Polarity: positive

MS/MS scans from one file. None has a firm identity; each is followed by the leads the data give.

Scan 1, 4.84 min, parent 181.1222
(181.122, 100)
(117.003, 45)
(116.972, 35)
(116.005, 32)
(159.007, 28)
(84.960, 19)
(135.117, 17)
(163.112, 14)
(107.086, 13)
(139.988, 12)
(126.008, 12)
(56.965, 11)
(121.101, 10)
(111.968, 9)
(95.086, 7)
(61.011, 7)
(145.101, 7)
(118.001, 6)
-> Composition C11H17O2+; not identified further. Some main peaks are unassigned, so the spectrum may be mixed.

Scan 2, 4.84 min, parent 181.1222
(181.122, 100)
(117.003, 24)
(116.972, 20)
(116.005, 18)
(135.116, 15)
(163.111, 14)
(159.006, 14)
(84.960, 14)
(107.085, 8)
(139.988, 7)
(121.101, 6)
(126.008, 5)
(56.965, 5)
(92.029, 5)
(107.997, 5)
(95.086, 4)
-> Composition C11H17O2+; not identified further.

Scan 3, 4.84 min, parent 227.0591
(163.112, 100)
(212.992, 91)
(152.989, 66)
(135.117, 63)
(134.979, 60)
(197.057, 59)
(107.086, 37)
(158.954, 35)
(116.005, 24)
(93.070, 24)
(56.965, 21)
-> Small ions: 107.086 C8H11+, 93.070 C7H9+. Formula: undetermined. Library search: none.

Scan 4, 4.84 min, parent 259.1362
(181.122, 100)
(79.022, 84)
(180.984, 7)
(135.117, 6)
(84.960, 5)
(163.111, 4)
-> Ranked ion formulas (unconfirmed): C13H23O3S+, score 0.88. If C13H23O3S+: assigned ions: 181.122 C11H17O2+, 163.111 C11H15O+, 135.117 C10H15+, 79.022 C2H7OS+. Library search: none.

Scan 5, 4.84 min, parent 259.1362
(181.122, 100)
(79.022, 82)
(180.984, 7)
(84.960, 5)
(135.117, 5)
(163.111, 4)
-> Ranked ion formulas (unconfirmed): C13H23O3S+, score 0.81. If C13H23O3S+: peaks explained: 181.122 C11H17O2+, 163.111 C11H15O+, 135.117 C10H15+, 79.022 C2H7OS+. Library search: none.

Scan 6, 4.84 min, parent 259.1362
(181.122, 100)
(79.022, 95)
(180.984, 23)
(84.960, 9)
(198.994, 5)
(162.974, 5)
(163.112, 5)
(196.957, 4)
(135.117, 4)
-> Ranked ion formulas (unconfirmed): C13H23O3S+, score 0.63. If C13H23O3S+: fragment formulas: 181.122 C11H17O2+, 163.112 C11H15O+, 135.117 C10H15+, 79.022 C2H7OS+. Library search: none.

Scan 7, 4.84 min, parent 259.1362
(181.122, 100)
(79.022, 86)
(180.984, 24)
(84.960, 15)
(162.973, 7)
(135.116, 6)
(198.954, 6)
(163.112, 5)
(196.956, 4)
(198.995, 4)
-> Ranked ion formulas (unconfirmed): C13H23O3S+, score 0.76. If C13H23O3S+: fragment formulas: 181.122 C11H17O2+, 163.112 C11H15O+, 135.116 C10H15+, 79.022 C2H7OS+. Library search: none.

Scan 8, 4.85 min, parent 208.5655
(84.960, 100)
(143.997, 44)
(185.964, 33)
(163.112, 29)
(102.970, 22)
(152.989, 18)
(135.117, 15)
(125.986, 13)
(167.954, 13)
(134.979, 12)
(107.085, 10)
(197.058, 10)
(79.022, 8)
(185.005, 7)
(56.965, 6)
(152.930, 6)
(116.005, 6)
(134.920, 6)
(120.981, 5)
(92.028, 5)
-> Formula: undetermined. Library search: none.

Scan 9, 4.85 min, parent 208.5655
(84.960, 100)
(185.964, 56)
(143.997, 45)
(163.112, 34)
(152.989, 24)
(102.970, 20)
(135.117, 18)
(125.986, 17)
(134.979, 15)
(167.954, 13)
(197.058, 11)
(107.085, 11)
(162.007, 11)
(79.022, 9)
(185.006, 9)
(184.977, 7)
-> Formula: undetermined. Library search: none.

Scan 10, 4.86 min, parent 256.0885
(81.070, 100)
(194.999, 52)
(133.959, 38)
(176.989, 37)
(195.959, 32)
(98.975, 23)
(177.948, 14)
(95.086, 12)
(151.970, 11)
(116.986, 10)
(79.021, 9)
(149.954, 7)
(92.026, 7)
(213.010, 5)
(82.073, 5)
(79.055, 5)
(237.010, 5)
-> Formula: undetermined. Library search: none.

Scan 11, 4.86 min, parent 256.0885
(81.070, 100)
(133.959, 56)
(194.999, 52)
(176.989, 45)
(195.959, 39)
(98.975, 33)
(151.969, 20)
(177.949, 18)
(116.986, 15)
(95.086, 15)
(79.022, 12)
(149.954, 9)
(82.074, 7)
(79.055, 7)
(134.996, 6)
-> Formula: undetermined. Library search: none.

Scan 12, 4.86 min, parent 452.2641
(452.264, 100) precursor
(375.180, 12) C21H27O6+ (loss of C3H11NO)
(73.029, 9) C3H5O2+
(275.165, 5) C17H23O3+ (loss of C7H15NO4)
(247.170, 4) C16H23O2+
(257.153, 4) C17H21O2+ (loss of C7H17NO5)
(245.153, 3) C16H21O2+
(165.091, 3) C10H13O2+
(209.081, 3) C11H13O4+
(92.031, 3)
(92.026, 2) C6H4O+•
-> Tentative composition C24H38NO7+. This scan alone may not settle the call. Estimated probability 0.82.

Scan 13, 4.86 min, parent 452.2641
(452.263, 100) precursor
(375.180, 10) C21H27O6+ (loss of C3H11NO)
(73.029, 9) C3H5O2+
(275.164, 5) C17H23O3+ (loss of C7H15NO4)
(165.091, 5) C10H13O2+
(217.122, 4) C14H17O2+
(247.169, 4) C16H23O2+
(92.028, 4)
-> Tentative composition C24H38NO7+. This scan alone may not settle the call. Estimated probability 0.82.

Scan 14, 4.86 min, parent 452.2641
(452.264, 100) precursor
(73.029, 7) C3H5O2+
(375.181, 7) C21H27O6+ (loss of C3H11NO)
(275.164, 6) C17H23O3+ (loss of C7H15NO4)
(165.091, 5) C10H13O2+
-> Tentative composition C24H38NO7+. Estimated probability 0.83.

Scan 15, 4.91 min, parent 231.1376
(185.132, 100) C14H17+ (loss of CH2O2)
(92.025, 98) C6H4O+•
(231.138, 95) precursor
(101.003, 87)
-> Ion C15H19O2+, likely [M+H]+ of C15H18O2; structure open. Estimated probability 0.72.
Chance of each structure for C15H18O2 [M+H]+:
2-[4-(cyclohexen-1-yl)phenyl]propanoic acid, CC(C(=O)O)c1ccc(C2=CCCCC2)cc1: 26%
something else: 74%

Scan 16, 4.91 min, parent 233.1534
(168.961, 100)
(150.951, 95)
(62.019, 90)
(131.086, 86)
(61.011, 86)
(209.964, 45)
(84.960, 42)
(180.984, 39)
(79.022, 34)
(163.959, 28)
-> Tentative composition C15H21O2+. Some main peaks are unassigned, so the spectrum may be mixed.

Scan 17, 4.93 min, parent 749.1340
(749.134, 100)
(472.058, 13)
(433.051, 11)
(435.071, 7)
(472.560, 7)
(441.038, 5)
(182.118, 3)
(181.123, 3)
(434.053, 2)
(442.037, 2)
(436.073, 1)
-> Composition C36H29O18+; not identified further. This scan alone may not settle the call.

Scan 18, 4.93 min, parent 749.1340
(587.080, 100)
(287.054, 90) C15H11O6+
(257.044, 68) C14H9O5+
(286.046, 51) C15H10O6+•
(313.034, 38) C16H9O7+
(301.035, 25) C15H9O7+
(302.041, 18) C15H10O7+•
(153.018, 14) C7H5O4+
(273.038, 14) C14H9O6+
(85.029, 9) C4H5O2+
(92.027, 8)
-> Ion C36H29O18+, likely [M+H]+ of C36H28O18; structure open. Likely class: Flavonoids. Estimated probability 0.91.

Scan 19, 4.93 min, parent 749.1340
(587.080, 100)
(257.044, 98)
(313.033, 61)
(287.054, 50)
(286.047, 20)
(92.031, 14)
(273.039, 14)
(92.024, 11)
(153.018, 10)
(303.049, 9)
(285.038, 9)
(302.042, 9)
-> Ion C36H29O18+, likely [M+H]+ of C36H28O18; structure open.
